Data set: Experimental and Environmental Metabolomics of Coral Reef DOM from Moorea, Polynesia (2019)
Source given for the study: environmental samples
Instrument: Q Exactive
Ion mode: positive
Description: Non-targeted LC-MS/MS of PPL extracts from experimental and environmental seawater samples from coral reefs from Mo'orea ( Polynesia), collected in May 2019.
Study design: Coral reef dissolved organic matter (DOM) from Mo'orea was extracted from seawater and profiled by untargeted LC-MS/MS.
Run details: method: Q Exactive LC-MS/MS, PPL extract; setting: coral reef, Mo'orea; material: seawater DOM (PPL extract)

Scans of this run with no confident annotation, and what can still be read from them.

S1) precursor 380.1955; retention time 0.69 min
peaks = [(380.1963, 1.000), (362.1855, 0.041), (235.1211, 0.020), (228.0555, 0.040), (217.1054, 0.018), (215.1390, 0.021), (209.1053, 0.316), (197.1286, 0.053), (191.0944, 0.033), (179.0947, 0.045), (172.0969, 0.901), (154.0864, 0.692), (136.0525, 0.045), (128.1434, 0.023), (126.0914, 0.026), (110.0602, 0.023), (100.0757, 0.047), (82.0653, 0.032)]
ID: Low-mass fragments fit 172.0969 C8H14NO3+, 154.0864 C8H12NO2+, 100.0757 C5H10NO+.

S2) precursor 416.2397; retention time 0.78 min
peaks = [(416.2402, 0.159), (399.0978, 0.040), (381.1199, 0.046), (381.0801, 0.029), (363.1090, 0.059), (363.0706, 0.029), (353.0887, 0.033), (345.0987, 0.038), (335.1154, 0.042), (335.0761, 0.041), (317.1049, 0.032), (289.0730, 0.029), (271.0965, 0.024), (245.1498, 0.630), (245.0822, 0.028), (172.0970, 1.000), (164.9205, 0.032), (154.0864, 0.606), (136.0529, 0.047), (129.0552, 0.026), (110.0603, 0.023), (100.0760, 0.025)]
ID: Candidate ion formulas, none certain: C19H34N3O7+ (score 0.27, explains 50%). Low-mass fragments fit 172.0970 C8H14NO3+, 154.0864 C8H12NO2+.

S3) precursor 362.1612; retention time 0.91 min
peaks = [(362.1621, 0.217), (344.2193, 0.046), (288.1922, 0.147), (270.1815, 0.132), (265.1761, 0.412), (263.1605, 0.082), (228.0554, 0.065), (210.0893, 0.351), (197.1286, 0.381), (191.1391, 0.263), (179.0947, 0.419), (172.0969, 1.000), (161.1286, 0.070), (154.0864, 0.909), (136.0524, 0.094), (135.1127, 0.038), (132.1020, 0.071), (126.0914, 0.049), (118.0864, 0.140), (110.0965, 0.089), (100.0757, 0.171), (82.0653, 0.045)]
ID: Low-mass fragments fit 172.0969 C8H14NO3+, 161.1286 C7H17N2O2+, 154.0864 C8H12NO2+, 132.1020 C6H14NO2+, 118.0864 C5H12NO2+, 110.0965 C7H12N+, 100.0757 C5H10NO+.

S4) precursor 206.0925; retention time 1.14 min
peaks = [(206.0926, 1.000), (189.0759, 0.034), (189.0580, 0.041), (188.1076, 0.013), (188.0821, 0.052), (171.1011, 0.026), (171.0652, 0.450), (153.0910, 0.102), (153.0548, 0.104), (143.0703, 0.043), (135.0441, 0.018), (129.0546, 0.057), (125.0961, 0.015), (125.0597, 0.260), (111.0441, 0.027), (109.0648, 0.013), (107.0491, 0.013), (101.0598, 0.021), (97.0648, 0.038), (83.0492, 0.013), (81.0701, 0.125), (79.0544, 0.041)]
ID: Neutral losses: H2O to 188.0821. Low-mass fragments fit 153.0548 C8H9O3+, 143.0703 C7H11O3+, 129.0546 C6H9O3+, 111.0441 C6H7O2+, 97.0648 C6H9O+, 81.0701 C6H9+, 79.0544 C6H7+.

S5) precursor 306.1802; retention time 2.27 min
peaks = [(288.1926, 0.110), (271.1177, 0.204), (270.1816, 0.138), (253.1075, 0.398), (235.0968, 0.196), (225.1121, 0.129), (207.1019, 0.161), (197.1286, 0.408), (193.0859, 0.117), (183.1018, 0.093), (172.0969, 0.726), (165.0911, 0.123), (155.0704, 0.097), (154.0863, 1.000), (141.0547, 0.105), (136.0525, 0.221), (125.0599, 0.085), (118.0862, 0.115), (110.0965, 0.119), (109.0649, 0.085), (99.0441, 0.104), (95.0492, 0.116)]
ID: Low-mass fragments fit 172.0969 C8H14NO3+, 155.0704 C8H11O3+, 154.0863 C8H12NO2+, 141.0547 C7H9O3+, 118.0862 C5H12NO2+, 110.0965 C7H12N+, 109.0649 C7H9O+, 99.0441 C5H7O2+, 95.0492 C6H7O+.

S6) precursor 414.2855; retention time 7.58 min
peaks = [(379.2116, 0.530), (361.2007, 0.466), (251.1642, 0.393, "C15H23O3+"), (209.1173, 0.395, "C12H17O3+"), (183.1018, 1.000, "C10H15O3+"), (169.0863, 0.439, "C9H13O3+"), (167.1068, 0.650), (165.0911, 0.773), (153.0912, 0.524, "C9H13O2+"), (151.0755, 0.471, "C9H11O2+"), (149.0963, 0.405), (139.0755, 0.422, "C8H11O2+"), (135.0805, 0.385), (127.0755, 0.427, "C7H11O2+"), (125.0598, 0.567), (123.0805, 0.478), (109.0649, 0.714, "C7H9O+"), (107.0856, 0.446, "C8H11+"), (99.0441, 0.916, "C5H7O2+"), (95.0856, 0.491, "C7H11+"), (95.0492, 0.607, "C6H7O+"), (93.0700, 0.501, "C7H9+")]
ID: Ion C22H40NO6+, likely [M+NH4]+ of C22H36O6; structure open. Estimated probability 0.90.

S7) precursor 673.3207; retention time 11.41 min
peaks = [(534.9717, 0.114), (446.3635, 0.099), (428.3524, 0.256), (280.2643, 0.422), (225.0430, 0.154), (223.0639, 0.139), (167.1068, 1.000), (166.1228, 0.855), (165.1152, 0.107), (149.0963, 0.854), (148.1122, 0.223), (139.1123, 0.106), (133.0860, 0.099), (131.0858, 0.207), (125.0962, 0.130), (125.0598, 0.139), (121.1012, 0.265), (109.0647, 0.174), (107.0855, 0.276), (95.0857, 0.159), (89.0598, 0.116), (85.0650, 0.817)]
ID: Low-mass fragments fit 166.1228 C10H16NO+, 148.1122 C10H14N+, 139.1123 C9H15O+, 131.0858 C10H11+, 125.0962 C8H13O+, 109.0647 C7H9O+, 107.0855 C8H11+, 95.0857 C7H11+, 89.0598 C4H9O2+, 85.0650 C5H9O+.

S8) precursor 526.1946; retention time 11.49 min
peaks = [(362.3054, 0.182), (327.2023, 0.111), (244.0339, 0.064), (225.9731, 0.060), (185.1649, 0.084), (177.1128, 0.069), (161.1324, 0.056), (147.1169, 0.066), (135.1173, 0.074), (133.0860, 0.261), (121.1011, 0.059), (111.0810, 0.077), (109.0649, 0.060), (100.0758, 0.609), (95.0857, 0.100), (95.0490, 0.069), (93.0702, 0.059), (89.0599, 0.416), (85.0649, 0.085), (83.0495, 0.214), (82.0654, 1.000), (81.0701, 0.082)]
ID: Low-mass fragments fit 161.1324 C12H17+, 147.1169 C11H15+, 135.1173 C10H15+, 111.0810 C7H11O+, 109.0649 C7H9O+, 100.0758 C5H10NO+, 95.0857 C7H11+, 95.0490 C6H7O+, 93.0702 C7H9+, 89.0599 C4H9O2+, 85.0649 C5H9O+, 83.0495 C5H7O+, 82.0654 C5H8N+, 81.0701 C6H9+. Possible markers: 89.0599 (polyethylene glycol unit).
